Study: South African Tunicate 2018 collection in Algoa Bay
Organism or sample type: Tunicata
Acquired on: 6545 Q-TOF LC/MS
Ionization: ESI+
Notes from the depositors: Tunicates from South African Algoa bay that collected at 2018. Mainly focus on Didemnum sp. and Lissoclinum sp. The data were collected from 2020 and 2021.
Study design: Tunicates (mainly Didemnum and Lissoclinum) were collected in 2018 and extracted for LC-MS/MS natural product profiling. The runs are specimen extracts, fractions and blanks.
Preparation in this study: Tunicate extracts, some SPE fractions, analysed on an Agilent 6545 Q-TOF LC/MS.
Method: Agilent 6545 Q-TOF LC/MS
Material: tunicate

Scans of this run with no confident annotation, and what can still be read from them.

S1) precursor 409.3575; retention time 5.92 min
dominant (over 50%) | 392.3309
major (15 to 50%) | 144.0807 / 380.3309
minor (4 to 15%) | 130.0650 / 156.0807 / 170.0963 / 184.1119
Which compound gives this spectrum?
[M+H]+ of C28H44N2; a weak lead is CCCCCCCCC=CCCCCCCCC1NCCc2c1[nH]c1ccccc21 or something close to it. Likely class: Indoles and derivatives.
Peak formulas, by exact mass: 130.0650: C9H8N+; 144.0807: C10H10N+; 156.0807: C11H10N+; 170.0963: C12H12N+; 184.1119: C13H14N+; 380.3309: C27H42N+ (CH3N lost); 392.3309: C28H42N+ (NH3 lost)
Chance of each structure for C28H44N2 [M+H]+: CCCCCCCCC=CCCCCCCCC1NCCc2c1[nH]c1ccccc21 (0.69); other (0.31)

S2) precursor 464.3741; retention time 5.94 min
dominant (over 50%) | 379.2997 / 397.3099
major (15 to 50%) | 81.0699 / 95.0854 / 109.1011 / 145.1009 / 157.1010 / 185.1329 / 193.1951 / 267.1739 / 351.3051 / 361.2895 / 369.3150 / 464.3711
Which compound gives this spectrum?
Best ion formula, uncertain: C28H50NO4+. Likely class: Steroids and steroid derivatives.
Peak formulas, by exact mass: 81.0699: C6H9+; 95.0854: C7H11+; 109.1011: C8H13+; 145.1009: C11H13+; 157.1010: C12H13+; 185.1329: C14H17+; 193.1951: C14H25+; 351.3051: C26H39+; 361.2895: C27H37+; 369.3150: C26H41O+ (C2H9NO3 lost); 379.2997: C27H39O+ (CH11NO3 lost); 397.3099: C27H41O2+ (CH9NO2 lost); 464.3711: precursor

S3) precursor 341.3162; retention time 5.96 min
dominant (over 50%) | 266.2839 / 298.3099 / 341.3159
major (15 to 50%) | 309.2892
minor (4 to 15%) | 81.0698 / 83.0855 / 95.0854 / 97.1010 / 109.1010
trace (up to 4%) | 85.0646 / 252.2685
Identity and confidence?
Best ion formula, uncertain: C20H41N2O2+.
Peak formulas, by exact mass: 81.0698: C6H9+; 83.0855: C6H11+; 85.0646: C5H9O+; 95.0854: C7H11+; 97.1010: C7H13+; 109.1010: C8H13+; 252.2685: C17H34N+ (C3H7NO2 lost); 266.2839: C18H36N+ (C2H5NO2 lost); 298.3099: C19H40NO+ (HNCO lost); 309.2892: C19H37N2O+ (CH4O lost); 341.3159: precursor

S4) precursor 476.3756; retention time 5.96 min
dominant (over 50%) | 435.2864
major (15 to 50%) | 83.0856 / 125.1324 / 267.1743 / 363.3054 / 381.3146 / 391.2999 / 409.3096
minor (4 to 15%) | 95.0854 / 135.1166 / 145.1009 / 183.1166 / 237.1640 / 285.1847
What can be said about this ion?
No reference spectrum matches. No confident formula. Low-mass fragments fit 145.1009 C11H13+, 135.1166 C10H15+, 125.1324 C9H17+, 95.0854 C7H11+, 83.0856 C6H11+.

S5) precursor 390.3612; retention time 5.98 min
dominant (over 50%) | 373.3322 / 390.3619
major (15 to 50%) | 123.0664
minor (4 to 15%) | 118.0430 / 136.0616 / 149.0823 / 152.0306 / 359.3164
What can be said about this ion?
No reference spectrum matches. No confident formula. Low-mass fragments fit 136.0616 C5H6N5+, 123.0664 C5H7N4+.

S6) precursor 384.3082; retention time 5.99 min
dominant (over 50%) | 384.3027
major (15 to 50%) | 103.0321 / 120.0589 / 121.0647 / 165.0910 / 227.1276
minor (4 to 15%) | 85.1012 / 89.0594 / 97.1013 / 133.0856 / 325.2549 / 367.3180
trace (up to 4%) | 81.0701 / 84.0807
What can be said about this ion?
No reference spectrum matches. No confident formula. Low-mass fragments fit 121.0647 C8H9O+, 97.1013 C7H13+, 89.0594 C4H9O2+, 85.1012 C6H13+, 84.0807 C5H10N+, 81.0701 C6H9+. Possible markers: 89.0594 (polyethylene glycol unit).

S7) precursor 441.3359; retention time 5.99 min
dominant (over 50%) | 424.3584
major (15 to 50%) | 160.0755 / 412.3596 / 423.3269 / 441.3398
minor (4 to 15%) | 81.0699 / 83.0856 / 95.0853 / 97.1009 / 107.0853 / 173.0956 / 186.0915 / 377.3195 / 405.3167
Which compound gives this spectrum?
Best ion formula, uncertain: C29H45O3+. Much of the strong signal is not assigned to this ion.

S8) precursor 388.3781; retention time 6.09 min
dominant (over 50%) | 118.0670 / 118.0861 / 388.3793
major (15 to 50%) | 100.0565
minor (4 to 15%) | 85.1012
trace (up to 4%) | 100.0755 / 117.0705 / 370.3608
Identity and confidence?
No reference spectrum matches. No confident formula. Low-mass fragments fit 118.0861 C5H12NO2+, 100.0755 C5H10NO+, 85.1012 C6H13+.

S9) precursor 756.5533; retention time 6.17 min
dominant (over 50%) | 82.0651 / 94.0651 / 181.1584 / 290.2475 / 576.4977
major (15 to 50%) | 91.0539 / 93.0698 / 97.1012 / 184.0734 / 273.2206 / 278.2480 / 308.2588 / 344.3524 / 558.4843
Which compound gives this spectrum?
Best ion formula, uncertain: C42H79NO8P+. Likely class: Glycerophospholipids.
Peak formulas, by exact mass: 91.0539: C7H7+; 93.0698: C7H9+; 97.1012: C7H13+; 181.1584: C12H21O+; 184.0734: C5H15NO4P+; 273.2206: C19H29O+; 278.2480: C18H32NO+; 290.2475: C19H32NO+; 308.2588: C19H34NO2+; 344.3524: C21H46NO2+; 576.4977: C36H66NO4+

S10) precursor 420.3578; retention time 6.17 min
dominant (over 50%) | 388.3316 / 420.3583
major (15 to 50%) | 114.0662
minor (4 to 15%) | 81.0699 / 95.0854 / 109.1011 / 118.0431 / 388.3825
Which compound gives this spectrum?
Best ion formula, uncertain: C25H46N3O2+.
Peak formulas, by exact mass: 81.0699: C6H9+; 95.0854: C7H11+; 109.1011: C8H13+; 114.0662: C4H8N3O+; 388.3316: C24H42N3O+ (CH4O lost); 420.3583: precursor
Chance of each structure for C25H45N3O2 [M+H]+: COCC1(O)CCC2C(CCC3C2CCC2(C)C(C(C)CN(N)C(C)=N)CCC32)C1 (0.34); other (0.66)

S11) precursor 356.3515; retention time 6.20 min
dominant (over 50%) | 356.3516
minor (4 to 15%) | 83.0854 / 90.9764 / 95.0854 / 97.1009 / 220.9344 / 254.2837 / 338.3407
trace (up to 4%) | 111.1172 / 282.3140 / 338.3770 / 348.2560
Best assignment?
Best ion formula, uncertain: C22H46NO2+.
Peak formulas, by exact mass: 83.0854: C6H11+; 95.0854: C7H11+; 97.1009: C7H13+; 111.1172: C8H15+; 254.2837: C17H36N+; 282.3140: C19H40N+ (C3H6O2 lost); 338.3407: C22H44NO+ (H2O lost); 356.3516: precursor
Chance of each structure: N-butyl-12-hydroxyoctadecanamide, CCCCCCC(O)CCCCCCCCCCC(=O)NCCCC as [M+H]+ (0.04); Phytyl acetate, CC(=O)OCC=C(C)CCCC(C)CCCC(C)CCCC(C)C as [M+NH4]+ (0.04); 2-hydroxydocosanamide, CCCCCCCCCCCCCCCCCCCCC(O)C(N)=O as [M+H]+ (in silico) (0.03); other (0.89)

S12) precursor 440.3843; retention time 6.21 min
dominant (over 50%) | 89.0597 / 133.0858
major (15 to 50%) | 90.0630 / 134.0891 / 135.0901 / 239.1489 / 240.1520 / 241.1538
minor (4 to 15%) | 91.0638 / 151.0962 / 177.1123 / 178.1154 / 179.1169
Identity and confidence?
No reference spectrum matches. No confident formula. Low-mass fragments fit 133.0858 C6H13O3+, 89.0597 C4H9O2+. Possible markers: 133.0858 (polyethylene glycol unit), 89.0597 (polyethylene glycol unit).

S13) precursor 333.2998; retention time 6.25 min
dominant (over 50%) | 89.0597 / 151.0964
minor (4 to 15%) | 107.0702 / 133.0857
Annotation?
[M+H]+ of C19H40O4; probably 2-[2-(2-tridecoxyethoxy)ethoxy]ethanol, CCCCCCCCCCCCCOCCOCCOCCO or a near isomer. Likely class: Organooxygen compounds.
Peak formulas, by exact mass: 107.0702: C4H11O3+; 151.0964: C6H15O4+
Chance of each structure for C19H40O4 [M+H]+: 2-[2-(2-tridecoxyethoxy)ethoxy]ethanol, CCCCCCCCCCCCCOCCOCCOCCO (0.70); other (0.30)

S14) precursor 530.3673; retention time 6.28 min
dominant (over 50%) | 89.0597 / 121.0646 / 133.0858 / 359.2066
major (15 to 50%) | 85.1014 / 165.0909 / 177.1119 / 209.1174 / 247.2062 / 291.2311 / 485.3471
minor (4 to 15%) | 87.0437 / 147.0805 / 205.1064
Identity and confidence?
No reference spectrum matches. Tentative formulas, best first: C28H52NO8+ (score 0.34, explains 92%). Neutral losses: CH3NO to 485.3471. Low-mass fragments fit 133.0858 C6H13O3+, 121.0646 C8H9O+, 89.0597 C4H9O2+, 87.0437 C4H7O2+, 85.1014 C6H13+. Possible markers: 133.0858 (polyethylene glycol unit), 89.0597 (polyethylene glycol unit).

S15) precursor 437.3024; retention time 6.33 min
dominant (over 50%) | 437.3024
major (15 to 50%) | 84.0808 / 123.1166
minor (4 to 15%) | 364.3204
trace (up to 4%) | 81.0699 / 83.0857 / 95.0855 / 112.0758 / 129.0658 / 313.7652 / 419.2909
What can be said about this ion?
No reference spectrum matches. Tentative formulas, best first: C24H41N2O5+ (score 0.70, explains 78%); C25H37N6O+ (score 0.14, explains 72%). Top candidate: [M+H]+ of C24H40N2O5. If C24H41N2O5+: fragments: 419.2909 C24H39N2O4+, 129.0658 C5H9N2O2+, 123.1166 C9H15+, 112.0758 C6H10NO+, 95.0855 C7H11+, 84.0808 C5H10N+, 83.0857 C6H11+, 81.0699 C6H9+.
